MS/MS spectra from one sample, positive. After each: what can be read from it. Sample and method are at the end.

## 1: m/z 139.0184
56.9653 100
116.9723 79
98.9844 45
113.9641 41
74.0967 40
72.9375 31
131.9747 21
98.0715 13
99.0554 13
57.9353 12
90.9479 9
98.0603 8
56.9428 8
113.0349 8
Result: No confident match or formula. Eluted at 283 s.

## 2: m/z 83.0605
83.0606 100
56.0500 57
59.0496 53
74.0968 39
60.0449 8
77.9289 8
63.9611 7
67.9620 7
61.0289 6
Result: Neutral losses: HCN to 56.0500. [M+H]+ of C4H6N2; best candidate, uncertain: Fomepizole, Cc1cn[nH]c1. Eluted at 283 s.

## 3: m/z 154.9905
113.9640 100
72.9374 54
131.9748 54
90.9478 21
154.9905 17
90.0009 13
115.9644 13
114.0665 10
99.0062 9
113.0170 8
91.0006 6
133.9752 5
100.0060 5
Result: Reads as inorganic or metal-containing ion. (p = 0.80). Eluted at 284 s.

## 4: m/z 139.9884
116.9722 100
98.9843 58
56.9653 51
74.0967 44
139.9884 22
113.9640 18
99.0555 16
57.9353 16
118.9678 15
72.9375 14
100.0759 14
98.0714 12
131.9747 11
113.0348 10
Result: Reads as inorganic or metal-containing ion. (p = 0.80). Eluted at 285 s.

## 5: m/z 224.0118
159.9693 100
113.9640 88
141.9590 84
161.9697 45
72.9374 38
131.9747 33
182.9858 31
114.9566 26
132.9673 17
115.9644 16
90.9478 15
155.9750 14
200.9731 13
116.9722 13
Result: Reads as inorganic or metal-containing ion. (p = 0.80). Eluted at 286 s.

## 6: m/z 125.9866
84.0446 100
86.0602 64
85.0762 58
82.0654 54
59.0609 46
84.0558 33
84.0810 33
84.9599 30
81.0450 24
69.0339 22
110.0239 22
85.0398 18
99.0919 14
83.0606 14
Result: No confident match or formula. Eluted at 287 s.

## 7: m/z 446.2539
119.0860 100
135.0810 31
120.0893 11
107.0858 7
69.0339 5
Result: Peaks explained: 135.0810 C9H11O+, 119.0860 C9H11+, 107.0858 C8H11+, 69.0339 C4H5O+. C25H36NO6+; most likely C25H32O6 as [M+NH4]+. No structure assigned. (p = 0.90). Eluted at 288 s.
Structure candidates for C25H32O6 [M+NH4]+, most likely first: Cc1ccc(C2OC(C(O)CO)C3OC(c4ccc(C)c(C)c4)OC(C)C3O2)cc1C: 13%; Cc1ccc(C2OC3COC(c4ccc(C(C)C)cc4)OC3C(C(O)CO)O2)cc1C: 9%; Cc1ccc(C2OCC3OC(c4ccc(C(C)C)cc4)OC(C(O)CO)C3O2)cc1C: 5%; none of these: 73%

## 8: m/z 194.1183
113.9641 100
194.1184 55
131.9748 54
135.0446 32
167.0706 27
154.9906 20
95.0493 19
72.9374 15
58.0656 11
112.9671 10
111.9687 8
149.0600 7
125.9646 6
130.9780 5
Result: Neutral losses: C3H9N to 135.0446. Fragments: 149.0600 C9H9O2+, 135.0446 C8H7O2+, 95.0493 C6H7O+, 58.0656 C3H8N+. C11H16NO2+; most likely C11H15NO2 as [M+H]+. No structure assigned. Much of the strong signal is not assigned to this ion. Eluted at 289 s.

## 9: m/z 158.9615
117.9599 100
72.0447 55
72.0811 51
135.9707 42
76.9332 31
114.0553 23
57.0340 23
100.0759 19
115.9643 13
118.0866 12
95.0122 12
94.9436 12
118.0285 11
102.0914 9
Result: Unknown. Eluted at 290 s.

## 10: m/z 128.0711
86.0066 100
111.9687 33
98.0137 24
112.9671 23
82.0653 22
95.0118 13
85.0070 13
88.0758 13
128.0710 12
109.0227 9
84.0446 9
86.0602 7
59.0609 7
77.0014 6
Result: Neutral losses: CH2O2 to 82.0653. Ion formula probably C6H10NO2+. Much of the strong signal is not assigned to this ion. Eluted at 291 s.

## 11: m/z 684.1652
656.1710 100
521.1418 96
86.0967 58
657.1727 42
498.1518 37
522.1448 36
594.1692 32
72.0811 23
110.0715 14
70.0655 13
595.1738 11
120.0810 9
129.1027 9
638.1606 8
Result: Neutral losses: CO to 656.1710. Fragments with one fitting formula: 110.0715 C5H8N3+, 86.0967 C5H12N+, 72.0811 C4H10N+. Eluted at 291 s.

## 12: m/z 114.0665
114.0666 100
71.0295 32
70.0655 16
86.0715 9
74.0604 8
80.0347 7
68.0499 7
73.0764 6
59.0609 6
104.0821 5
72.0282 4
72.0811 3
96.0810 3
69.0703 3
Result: Neutral losses: CO to 86.0715. Peaks explained: 86.0715 C3H8N3+, 74.0604 C3H8NO+. Ion formula probably C4H8N3O+. Eluted at 291 s.

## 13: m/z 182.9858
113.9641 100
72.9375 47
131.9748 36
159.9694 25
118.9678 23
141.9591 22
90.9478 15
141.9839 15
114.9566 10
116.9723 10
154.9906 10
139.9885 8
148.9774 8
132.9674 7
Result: Reads as inorganic or metal-containing ion. (p = 0.80). Eluted at 292 s.

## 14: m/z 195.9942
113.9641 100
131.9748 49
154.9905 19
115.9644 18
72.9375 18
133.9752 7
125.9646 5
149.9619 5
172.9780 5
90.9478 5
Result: Reads as inorganic or metal-containing ion. (p = 0.80). Eluted at 295 s.

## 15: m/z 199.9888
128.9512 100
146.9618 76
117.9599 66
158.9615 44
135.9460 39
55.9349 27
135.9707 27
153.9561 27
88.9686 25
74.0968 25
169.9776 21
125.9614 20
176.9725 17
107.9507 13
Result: Reads as inorganic or metal-containing ion. (p = 0.80). Eluted at 295 s.

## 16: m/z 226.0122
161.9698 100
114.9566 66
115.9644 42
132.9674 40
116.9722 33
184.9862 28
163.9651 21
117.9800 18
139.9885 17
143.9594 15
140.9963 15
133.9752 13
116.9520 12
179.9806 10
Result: Reads as inorganic or metal-containing ion. (p = 0.80). Eluted at 296 s.

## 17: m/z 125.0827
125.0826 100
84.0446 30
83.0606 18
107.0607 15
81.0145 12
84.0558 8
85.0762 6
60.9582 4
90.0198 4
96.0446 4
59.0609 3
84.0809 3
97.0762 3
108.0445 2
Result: Ion formula probably C5H9N4+. A better scan would help confirm this. Eluted at 297 s.

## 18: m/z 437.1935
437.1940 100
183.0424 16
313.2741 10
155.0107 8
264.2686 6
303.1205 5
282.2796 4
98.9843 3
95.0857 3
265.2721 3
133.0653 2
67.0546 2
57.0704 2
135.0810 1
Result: Ion formula probably C24H30NaO6+. (p = 0.69). Eluted at 298 s.

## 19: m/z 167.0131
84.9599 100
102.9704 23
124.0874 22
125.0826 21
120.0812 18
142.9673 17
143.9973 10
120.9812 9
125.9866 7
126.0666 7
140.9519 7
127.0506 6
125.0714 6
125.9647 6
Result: Reads as calcium adduct ion (CaC5H7N2O2+). A better scan would help confirm this. (p = 0.84). Eluted at 303 s.

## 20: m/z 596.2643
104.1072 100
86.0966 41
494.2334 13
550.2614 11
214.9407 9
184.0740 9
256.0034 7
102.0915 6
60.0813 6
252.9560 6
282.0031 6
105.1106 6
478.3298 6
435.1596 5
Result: Ion formula probably C23H39N7NaO10+. This spectrum alone may not be enough to confirm it. (p = 0.62). Eluted at 306 s.

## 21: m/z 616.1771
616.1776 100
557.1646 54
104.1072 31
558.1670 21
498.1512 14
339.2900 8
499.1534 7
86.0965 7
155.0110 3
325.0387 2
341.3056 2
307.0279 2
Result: Fragments with one fitting formula: 104.1072 C5H14NO+, 86.0965 C5H12N+. Eluted at 313 s.

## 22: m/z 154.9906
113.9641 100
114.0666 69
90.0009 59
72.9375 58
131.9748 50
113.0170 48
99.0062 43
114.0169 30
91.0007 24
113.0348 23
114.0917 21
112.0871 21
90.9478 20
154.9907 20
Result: Reads as iron adduct ion (FeC4H7N2O+). A better scan would help confirm this. (p = 0.90). Eluted at 313 s.

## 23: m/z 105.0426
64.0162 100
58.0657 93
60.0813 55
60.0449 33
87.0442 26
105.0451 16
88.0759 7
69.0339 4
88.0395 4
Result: Ion formula C4H6N2Na+; adduct and structure open. Another ion of the same compound would help confirm this. Eluted at 314 s.

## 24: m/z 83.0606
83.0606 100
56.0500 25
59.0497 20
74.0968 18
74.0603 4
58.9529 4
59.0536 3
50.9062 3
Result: Neutral losses: HCN to 56.0500. Ion formula C4H7N2+; adduct and structure open. May be an in-source fragment. Eluted at 316 s.

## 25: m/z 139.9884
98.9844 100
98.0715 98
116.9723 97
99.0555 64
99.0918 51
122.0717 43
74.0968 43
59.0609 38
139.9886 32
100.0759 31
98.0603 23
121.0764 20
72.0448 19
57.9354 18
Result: Unknown. Eluted at 317 s.

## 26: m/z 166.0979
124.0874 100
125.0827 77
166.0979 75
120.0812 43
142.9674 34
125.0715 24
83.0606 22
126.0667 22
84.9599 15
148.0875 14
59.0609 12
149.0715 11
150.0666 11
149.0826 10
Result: Neutral losses: NH3 to 149.0715, H2O to 148.0875, C2H2O to 124.0874. Fragments: 125.0715 C6H9N2O+, 124.0874 C6H10N3+. C8H12N3O+; most likely C8H11N3O as [M+H]+. No structure assigned. (p = 0.75). Eluted at 322 s.

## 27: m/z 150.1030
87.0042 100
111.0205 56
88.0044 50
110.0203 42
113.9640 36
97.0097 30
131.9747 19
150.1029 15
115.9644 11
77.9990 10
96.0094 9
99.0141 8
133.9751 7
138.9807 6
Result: Ion formula probably C8H12N3+. This spectrum alone may not be enough to confirm it. Much of the strong signal is not assigned to this ion. Eluted at 323 s.

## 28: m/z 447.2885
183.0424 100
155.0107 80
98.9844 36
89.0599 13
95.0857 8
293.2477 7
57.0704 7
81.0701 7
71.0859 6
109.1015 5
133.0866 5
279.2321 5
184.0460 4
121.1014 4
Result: Ion formula probably C23H44O6P+. Another ion of the same compound would help confirm this. (p = 0.66). Eluted at 324 s.

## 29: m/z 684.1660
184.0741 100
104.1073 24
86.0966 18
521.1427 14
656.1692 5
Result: Fragments with one fitting formula: 104.1073 C5H14NO+, 86.0966 C5H12N+. Formula candidates: C24H35N3O18P+ (score 0.19, explains 70%). Eluted at 325 s.

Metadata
Source: Mus musculus
Mass spectrometer: Q Exactive
Study design: Mice were raised for 10 weeks under normal oxygen or intermittent hypoxia.
This injection: material: aorta
Dataset: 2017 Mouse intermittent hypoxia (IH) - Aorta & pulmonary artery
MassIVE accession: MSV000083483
